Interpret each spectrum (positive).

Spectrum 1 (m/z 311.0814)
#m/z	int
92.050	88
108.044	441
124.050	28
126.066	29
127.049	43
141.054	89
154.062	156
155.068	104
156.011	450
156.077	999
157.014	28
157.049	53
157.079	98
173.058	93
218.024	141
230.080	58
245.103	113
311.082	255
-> [M+H]+ of C12H14N4O4S, probably Sulfadimethoxine, COc1cc(NS(=O)(=O)c2ccc(N)cc2)nc(OC)n1. Class: Benzene and substituted derivatives. (p = 0.78). RT = 281 s.
Candidates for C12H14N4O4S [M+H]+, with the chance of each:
Sulfadimethoxine, COc1cc(NS(=O)(=O)c2ccc(N)cc2)nc(OC)n1 78%
sulphamoprine, COc1cc(OC)nc(NS(=O)(=O)c2ccc(N)cc2)n1 9%
Sulfadoxine, COc1ncnc(NS(=O)(=O)c2ccc(N)cc2)c1OC 5%
none of these 8%
Peak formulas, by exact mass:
92.050 = C6H6N+ from *c1ccc(N)cc1
108.044 = C6H6NO+
127.049 = C5H7N2O2+ (loss of C7H8N2O2S)
141.054 = C7H9O3+ (loss of C5H6N4OS)
154.062 = C6H8N3O2+ from *Nc1cc(OC)nc(OC)n1
156.011 = C6H6NO2S+ from *S(=O)(=O)c1ccc(N)cc1
156.077 = C6H10N3O2+ from *Nc1cc(OC)nc(OC)n1
218.024 = C6H8N3O4S+ from *S(=O)(=O)Nc1cc(OC)nc(OC)n1
245.103 = C12H13N4O2+ (loss of H2O2S)
311.082 = C12H15N4O4S+ precursor

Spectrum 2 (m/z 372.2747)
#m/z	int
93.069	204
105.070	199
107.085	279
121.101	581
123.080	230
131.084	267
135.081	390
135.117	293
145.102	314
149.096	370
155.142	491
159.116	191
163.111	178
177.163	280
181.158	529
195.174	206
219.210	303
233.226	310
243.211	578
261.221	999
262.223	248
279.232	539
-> Likely formula C20H37NO5 ([M+H]+, ion C20H38NO5+). Class: Carboxylic acids and derivatives. (p = 0.89). RT = 414 s.
Candidates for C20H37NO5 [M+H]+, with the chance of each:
CCCCCCCCC(O)C1CCC(CCCCC(=O)NCC(=O)O)O1 (in silico) 13%
none of these 87%
Peak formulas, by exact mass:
93.069 = C7H9+
105.070 = C8H9+
107.085 = C8H11+
121.101 = C9H13+
123.080 = C8H11O+
131.084 = C10H11+
135.081 = C9H11O+
135.117 = C10H15+
145.102 = C11H13+
149.096 = C10H13O+
155.142 = C10H19O+
159.116 = C12H15+
163.111 = C11H15O+
177.163 = C13H21+ (loss of C7H17NO5)
181.158 = C12H21O+ (loss of C8H17NO4)
195.174 = C13H23O+ (loss of C7H15NO4)
219.210 = C16H27+ (loss of C4H11NO5)
233.226 = C17H29+ (loss of C3H9NO5)
243.211 = C18H27+ (loss of C2H11NO5)
261.221 = C18H29O+ (loss of C2H9NO4)
279.232 = C18H31O2+ (loss of C2H7NO3)

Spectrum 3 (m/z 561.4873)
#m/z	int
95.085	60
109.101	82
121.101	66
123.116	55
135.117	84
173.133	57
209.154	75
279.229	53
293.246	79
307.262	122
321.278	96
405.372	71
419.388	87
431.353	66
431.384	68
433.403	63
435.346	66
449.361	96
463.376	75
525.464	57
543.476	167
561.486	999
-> Composition C36H65O4+; not identified further. Class: Fatty Acyls. A better scan would help confirm this. (p = 0.91). RT = 493 s.
Peak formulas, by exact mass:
95.085 = C7H11+
109.101 = C8H13+
121.101 = C9H13+
123.116 = C9H15+
135.117 = C10H15+
173.133 = C13H17+
209.154 = C13H21O2+
279.229 = C18H31O2+
293.246 = C19H33O2+
307.262 = C20H35O2+
321.278 = C21H37O2+
405.372 = C27H49O2+ (loss of C9H16O2)
419.388 = C28H51O2+ (loss of C8H14O2)
431.353 = C28H47O3+ (loss of C8H18O)
431.384 = C29H51O2+ (loss of C7H14O2)
433.403 = C29H53O2+ (loss of C7H12O2)
435.346 = C27H47O4+ (loss of C9H18)
449.361 = C28H49O4+ (loss of C8H16)
463.376 = C29H51O4+ (loss of C7H14)
525.464 = C36H61O2+ (loss of 2 H2O)
543.476 = C36H63O3+ (loss of H2O)
561.486 = C36H65O4+ precursor

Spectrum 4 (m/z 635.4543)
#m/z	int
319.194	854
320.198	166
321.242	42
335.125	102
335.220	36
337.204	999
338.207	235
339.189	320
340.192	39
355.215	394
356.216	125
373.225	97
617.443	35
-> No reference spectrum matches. Formula candidates: C38H59N4O4+ (score 0.13, explains 100%). RT = 493 s

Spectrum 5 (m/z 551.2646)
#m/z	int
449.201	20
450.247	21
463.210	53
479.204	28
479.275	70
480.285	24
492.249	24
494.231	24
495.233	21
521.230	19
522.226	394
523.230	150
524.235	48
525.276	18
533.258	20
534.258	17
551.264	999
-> Likely formula C33H34N4O4 ([M+H]+, ion C33H35N4O4+). Class: Tetrapyrroles and derivatives. (p = 0.75). RT = 511 s.
Candidates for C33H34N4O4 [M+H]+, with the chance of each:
CCCC1=C(C)c2cc3nc(cc4[nH]c(cc5[nH]c6c(c1n2)C(=O)OC(=O)c6c5C)C(CC)C4C)C(C(C)=O)=C3C 20%
CCC1=C(C)C2=NC1=CC1=NC3=C(C(=O)OC(=O)C3=C1C)C1=NC(=CC3=NC(=C2)C(CC)=C3C)C(C)C1CCCO (in silico) 5%
none of these 75%
Peak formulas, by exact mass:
449.201 = C28H25N4O2+ (loss of C5H10O2)
450.247 = C31H32NO2+ (loss of C2H3N3O2)
463.210 = C29H27N4O2+ (loss of C4H8O2)
479.204 = C29H27N4O3+ (loss of C4H8O)
479.275 = C31H35N4O+ (loss of C2O3)
494.231 = C32H32NO4+ (loss of CH3N3)
533.258 = C33H33N4O3+ (loss of H2O)
551.264 = C33H35N4O4+ precursor

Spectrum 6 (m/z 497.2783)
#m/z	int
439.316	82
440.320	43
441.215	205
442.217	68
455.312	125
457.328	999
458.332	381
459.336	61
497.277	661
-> Best ion formula, uncertain: C28H43NaO4P+. Another ion of the same compound would help confirm this. Some main peaks are unassigned, so the spectrum may be mixed. RT = 608 s

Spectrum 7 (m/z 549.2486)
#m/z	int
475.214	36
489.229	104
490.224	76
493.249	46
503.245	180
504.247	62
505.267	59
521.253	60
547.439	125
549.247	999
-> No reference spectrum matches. Formula: undetermined. Neutral losses: CO to 521.253, CH2O2 to 503.245, C2H4O2 to 489.229. RT = 619 s

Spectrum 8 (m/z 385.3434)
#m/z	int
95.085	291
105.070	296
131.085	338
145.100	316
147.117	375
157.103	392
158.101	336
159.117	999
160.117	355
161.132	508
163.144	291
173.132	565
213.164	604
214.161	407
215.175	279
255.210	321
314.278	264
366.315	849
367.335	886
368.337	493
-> Likely formula C27H44O ([M+H]+, ion C27H45O+). Class: Steroids and steroid derivatives. (p = 0.81). RT = 639 s.
Candidates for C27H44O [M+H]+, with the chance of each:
Previtamin D3, CC1=C(C=CC2=CCCC3(C)C2CCC3C(C)CCCC(C)C)CC(O)CC1 14%
none of these 86%
Peak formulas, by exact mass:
95.085 = C7H11+
105.070 = C8H9+
131.085 = C10H11+
145.100 = C11H13+
147.117 = C11H15+
157.103 = C12H13+
159.117 = C12H15+
161.132 = C12H17+
173.132 = C13H17+
213.164 = C16H21+ (loss of C11H24O)
255.210 = C19H27+ (loss of C8H18O)
367.335 = C27H43+ (loss of H2O)

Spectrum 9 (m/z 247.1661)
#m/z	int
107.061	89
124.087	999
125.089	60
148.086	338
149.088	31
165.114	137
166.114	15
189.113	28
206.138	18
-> Best ion formula, uncertain: C12H19N6+. (p = 0.74). RT = 851 s.
Peak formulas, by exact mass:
107.061 = C6H7N2+ (loss of C6H12N4)
124.087 = C6H10N3+ (loss of C6H9N3)
148.086 = C8H10N3+ (loss of C4H9N3)
165.114 = C8H13N4+ (loss of C4H6N2)

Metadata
Source given for the study: Homo sapiens
MS platform: maXis
Preparation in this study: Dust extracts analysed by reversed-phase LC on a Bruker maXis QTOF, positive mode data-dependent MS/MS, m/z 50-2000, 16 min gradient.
Data set: Mattress Dust
